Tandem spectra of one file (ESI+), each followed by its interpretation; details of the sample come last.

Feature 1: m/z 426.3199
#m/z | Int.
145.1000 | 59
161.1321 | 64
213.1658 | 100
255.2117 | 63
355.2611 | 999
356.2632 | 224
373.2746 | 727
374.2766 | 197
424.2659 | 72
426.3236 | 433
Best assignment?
The ion is C24H44NO5+. This scan alone may not settle the call. Retention time: 5.3 min.

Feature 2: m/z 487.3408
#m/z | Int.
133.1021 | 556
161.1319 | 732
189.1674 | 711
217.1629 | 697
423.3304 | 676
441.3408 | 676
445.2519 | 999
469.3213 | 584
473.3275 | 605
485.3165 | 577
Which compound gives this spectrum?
By mass alone: 161.1319 C12H17+. No confident formula. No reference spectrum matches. Retention time: 5.4 min.

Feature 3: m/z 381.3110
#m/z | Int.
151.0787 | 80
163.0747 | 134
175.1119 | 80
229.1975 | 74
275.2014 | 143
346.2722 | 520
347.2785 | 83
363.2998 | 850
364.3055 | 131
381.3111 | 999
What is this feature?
Neutral losses: H2O to 363.2998. Best ion formula, uncertain: C22H41N2O3+. Retention time: 5.4 min.

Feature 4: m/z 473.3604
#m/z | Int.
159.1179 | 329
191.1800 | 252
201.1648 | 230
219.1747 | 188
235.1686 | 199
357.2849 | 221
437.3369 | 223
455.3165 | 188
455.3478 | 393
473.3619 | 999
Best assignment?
The ion is C30H49O4+. This scan alone may not settle the call. Retention time: 5.6 min.

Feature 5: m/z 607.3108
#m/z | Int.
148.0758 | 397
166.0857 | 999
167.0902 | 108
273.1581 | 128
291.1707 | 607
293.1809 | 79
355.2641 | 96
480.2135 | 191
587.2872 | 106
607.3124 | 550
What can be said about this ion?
C33H43N4O7+; most likely C33H42N4O7 as [M+H]+. No structure assigned. Retention time: 5.0 min.

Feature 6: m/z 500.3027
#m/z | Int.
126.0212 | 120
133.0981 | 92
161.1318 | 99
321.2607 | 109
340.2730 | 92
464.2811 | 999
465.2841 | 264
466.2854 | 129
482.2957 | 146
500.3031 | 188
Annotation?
Neutral losses: 2 H2O to 464.2811. Best ion formula, uncertain: C26H46NO6S+. Retention time: 5.3 min.
Chance of each structure for C26H45NO6S [M+H]+: Taurodeoxycholic acid, CC(CCC(=O)NCCS(=O)(=O)O)C1CCC2C3CCC4CC(O)CCC4(C)C3CC(O)C12C, p=0.25; CC(CCC(=O)NCCS(=O)(=O)O)C1CCC2C1C(C)CC1C2C(O)CC2CC(O)CCC21C, p=0.09; CC(CCC(=O)NCCS(=O)(=O)O)C1CCC2C3C(O)CC4C(O)CCCC4(C)C3CCC12C, p=0.05; something else, p=0.61

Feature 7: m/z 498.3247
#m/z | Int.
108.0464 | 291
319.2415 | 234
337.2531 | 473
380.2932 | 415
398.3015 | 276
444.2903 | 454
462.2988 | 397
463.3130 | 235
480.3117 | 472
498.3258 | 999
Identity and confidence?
C27H48NO5S+; most likely C27H47NO5S as [M+H]+. No structure assigned. Retention time: 4.8 min.

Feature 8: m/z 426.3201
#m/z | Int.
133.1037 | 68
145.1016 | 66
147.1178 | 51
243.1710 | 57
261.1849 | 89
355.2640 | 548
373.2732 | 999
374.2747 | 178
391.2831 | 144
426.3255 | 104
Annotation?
Neutral losses: H2O + NH3 to 391.2831. [M+NH4]+ of C24H40O5; a weak lead is cholic acid, CC(CCC(=O)O)C1CCC2C3C(O)CC4CC(O)CCC4(C)C3CC(O)C12C or something close to it. This scan alone may not settle the call. Retention time: 4.8 min.

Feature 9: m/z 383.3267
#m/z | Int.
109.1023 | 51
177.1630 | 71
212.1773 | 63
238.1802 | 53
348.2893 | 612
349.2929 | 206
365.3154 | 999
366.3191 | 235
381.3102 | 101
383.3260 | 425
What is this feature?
Neutral losses: H2O to 365.3154, H2O + NH3 to 348.2893. C22H43N2O3+; most likely C22H42N2O3 as [M+H]+. No structure assigned. Retention time: 5.1 min.

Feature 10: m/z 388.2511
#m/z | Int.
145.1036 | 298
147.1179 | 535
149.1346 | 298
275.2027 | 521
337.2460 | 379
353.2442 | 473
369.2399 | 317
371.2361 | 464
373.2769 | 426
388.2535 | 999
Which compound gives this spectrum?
No confident formula. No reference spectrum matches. Retention time: 5.3 min.

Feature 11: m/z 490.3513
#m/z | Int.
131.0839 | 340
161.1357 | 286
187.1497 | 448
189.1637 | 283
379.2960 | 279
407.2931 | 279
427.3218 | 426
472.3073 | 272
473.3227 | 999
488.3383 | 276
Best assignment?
Best ion formula, uncertain: C29H48NO5+. This scan alone may not settle the call. Retention time: 5.5 min.

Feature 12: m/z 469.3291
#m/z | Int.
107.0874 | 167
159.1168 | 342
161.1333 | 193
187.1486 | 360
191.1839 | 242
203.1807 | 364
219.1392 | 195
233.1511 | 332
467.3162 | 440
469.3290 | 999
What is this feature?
Best ion formula, uncertain: C30H45O4+. This scan alone may not settle the call. Retention time: 5.1 min.

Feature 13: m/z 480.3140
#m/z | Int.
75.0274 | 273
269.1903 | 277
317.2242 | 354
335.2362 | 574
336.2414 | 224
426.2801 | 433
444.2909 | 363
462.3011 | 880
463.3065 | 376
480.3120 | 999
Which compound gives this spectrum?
The ion is C27H46NO4S+. Retention time: 5.4 min.

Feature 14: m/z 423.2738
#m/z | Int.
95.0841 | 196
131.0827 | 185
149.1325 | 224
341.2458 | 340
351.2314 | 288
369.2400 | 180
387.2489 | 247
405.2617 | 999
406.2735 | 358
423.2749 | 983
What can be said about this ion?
The ion is C24H39O6+. Retention time: 5.5 min.

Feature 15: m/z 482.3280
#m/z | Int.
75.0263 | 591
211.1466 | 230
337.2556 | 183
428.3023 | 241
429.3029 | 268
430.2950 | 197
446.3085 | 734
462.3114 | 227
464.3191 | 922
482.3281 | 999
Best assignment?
C27H48NO4S+; most likely C27H47NO4S as [M+H]+. No structure assigned. This scan alone may not settle the call. Retention time: 5.5 min.
Chance of each structure for C27H47NO4S [M+H]+: CSCCNC(=O)CCC(C)C1CCC2C3C(O)CC4CC(O)CCC4(C)C3CC(O)C12C, p=0.30; CSCCNC(=O)CCC(C)C1CCC2C3C(O)C(O)C4CC(O)CCC4(C)C3CCC12C, p=0.09; something else, p=0.61

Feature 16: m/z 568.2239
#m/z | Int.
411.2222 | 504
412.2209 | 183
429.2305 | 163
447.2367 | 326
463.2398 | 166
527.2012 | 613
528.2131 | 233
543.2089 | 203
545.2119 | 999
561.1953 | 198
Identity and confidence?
No confident formula. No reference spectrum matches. Retention time: 4.9 min.

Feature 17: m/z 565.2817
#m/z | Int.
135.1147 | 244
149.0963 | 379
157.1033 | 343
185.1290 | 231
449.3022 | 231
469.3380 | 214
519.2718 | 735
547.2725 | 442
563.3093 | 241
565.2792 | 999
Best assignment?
By mass alone: 149.0963 C10H13O+. No confident formula. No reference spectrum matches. Retention time: 5.2 min.

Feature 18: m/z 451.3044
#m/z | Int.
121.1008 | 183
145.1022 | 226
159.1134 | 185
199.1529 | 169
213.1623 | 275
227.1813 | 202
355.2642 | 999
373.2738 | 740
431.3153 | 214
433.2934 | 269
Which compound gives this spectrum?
Neutral losses: H2O to 433.2934. C26H43O6+; most likely C26H42O6 as [M+H]+. No structure assigned. Retention time: 5.8 min.

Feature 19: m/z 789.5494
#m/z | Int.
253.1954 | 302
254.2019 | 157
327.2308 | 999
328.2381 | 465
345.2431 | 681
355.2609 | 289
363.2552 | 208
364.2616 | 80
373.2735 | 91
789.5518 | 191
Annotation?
Best ion formula, uncertain: C46H77O10+. This scan alone may not settle the call. Retention time: 5.0 min.

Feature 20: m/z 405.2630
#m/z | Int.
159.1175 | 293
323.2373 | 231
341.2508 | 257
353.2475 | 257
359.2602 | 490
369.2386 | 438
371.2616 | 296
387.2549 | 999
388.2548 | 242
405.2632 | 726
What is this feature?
C24H37O5+; most likely C24H36O5 as [M+H]+. No structure assigned. Retention time: 5.4 min.

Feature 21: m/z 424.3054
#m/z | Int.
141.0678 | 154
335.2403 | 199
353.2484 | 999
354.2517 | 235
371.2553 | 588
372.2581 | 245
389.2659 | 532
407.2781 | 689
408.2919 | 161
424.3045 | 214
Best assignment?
Neutral losses: NH3 to 407.2781. The ion is C24H42NO5+. Retention time: 5.2 min.

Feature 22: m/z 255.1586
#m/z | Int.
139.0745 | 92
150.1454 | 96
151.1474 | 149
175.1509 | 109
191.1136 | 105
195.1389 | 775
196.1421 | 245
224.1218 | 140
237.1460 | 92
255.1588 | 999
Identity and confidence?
Best ion formula, uncertain: C14H23O4+. This scan alone may not settle the call. Retention time: 5.3 min.

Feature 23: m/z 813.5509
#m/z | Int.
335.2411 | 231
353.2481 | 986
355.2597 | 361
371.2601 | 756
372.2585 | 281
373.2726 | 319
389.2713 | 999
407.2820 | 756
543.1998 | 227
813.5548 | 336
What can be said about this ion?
The ion at 407.2820 would be the monomer if this is a proton-bound dimer. No confident formula. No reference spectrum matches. Retention time: 5.2 min.

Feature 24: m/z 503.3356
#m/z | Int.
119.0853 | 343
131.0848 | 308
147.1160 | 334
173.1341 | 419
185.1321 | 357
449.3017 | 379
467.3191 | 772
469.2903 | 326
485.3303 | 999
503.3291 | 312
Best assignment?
Best ion formula, uncertain: C30H47O6+. Retention time: 5.7 min.

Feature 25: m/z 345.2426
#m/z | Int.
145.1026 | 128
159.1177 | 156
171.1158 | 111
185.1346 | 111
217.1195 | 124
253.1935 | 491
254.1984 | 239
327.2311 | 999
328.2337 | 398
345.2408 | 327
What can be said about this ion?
Neutral losses: H2O to 327.2311. Best ion formula, uncertain: C22H33O3+. This scan alone may not settle the call. Retention time: 5.0 min.

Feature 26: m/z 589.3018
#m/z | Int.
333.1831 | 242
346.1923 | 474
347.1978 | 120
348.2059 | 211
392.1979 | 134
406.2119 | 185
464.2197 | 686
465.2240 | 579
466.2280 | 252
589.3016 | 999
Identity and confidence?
C33H41N4O6+; most likely C33H40N4O6 as [M+H]+. No structure assigned. Retention time: 4.8 min.
Chance of each structure for C33H40N4O6 [M+H]+: CC=C1C(=CC2=NC(=Cc3[nH]c(CC4NC(=O)C(CC)=C4C)c(C)c3CCC(=O)O)C(CCC(=O)O)=C2C)NC(=O)C1C (in silico), p=0.13; something else, p=0.87

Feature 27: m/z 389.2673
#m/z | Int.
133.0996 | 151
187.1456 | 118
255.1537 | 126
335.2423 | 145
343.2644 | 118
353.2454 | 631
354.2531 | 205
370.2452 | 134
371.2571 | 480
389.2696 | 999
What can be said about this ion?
Neutral losses: H2O to 371.2571, 2 H2O to 353.2454. Best ion formula, uncertain: C24H37O4+. Retention time: 5.5 min.

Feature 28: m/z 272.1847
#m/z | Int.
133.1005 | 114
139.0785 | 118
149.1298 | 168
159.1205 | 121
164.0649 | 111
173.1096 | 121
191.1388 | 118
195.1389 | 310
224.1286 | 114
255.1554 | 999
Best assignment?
No confident formula. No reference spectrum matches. Retention time: 5.3 min.

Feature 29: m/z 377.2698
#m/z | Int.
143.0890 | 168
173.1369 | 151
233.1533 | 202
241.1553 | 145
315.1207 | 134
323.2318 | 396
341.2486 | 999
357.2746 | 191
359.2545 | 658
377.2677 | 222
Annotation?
Neutral losses: 2 H2O to 341.2486. No confident formula. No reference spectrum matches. Retention time: 4.9 min.

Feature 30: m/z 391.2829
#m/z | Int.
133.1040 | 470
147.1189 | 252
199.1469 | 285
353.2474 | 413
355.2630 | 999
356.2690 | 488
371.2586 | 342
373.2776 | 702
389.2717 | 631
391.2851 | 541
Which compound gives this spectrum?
The ion is C24H39O4+. This scan alone may not settle the call. Retention time: 5.3 min.

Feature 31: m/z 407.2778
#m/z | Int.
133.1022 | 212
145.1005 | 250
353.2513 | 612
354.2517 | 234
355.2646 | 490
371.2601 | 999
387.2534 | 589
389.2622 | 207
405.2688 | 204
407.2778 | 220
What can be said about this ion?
Best ion formula, uncertain: C24H39O5+. Retention time: 5.4 min.

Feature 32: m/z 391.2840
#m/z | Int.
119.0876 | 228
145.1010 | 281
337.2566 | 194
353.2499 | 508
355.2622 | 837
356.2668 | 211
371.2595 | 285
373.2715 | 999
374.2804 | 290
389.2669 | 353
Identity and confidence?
Neutral losses: 2 H2O to 355.2622. The ion is C24H39O4+. This scan alone may not settle the call. Retention time: 4.9 min.

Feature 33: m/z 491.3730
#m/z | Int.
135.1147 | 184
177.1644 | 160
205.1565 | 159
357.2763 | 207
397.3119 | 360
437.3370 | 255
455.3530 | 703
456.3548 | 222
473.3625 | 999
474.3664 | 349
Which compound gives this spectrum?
Neutral losses: H2O to 473.3625, 2 H2O to 455.3530. The ion is C30H51O5+. Retention time: 5.6 min.

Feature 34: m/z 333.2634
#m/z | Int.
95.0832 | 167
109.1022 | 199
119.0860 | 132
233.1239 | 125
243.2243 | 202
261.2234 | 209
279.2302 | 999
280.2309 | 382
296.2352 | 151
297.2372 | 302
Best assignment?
The ion is C18H37O5+. Much of the strong signal is not assigned to this ion. Retention time: 4.8 min.

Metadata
Source: Mus musculus
Instrument: Bruker impact HD (Q-TOF)
Preparation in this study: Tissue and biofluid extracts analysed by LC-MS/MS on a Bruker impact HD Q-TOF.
Time: embryonic day 17.5
Dataset: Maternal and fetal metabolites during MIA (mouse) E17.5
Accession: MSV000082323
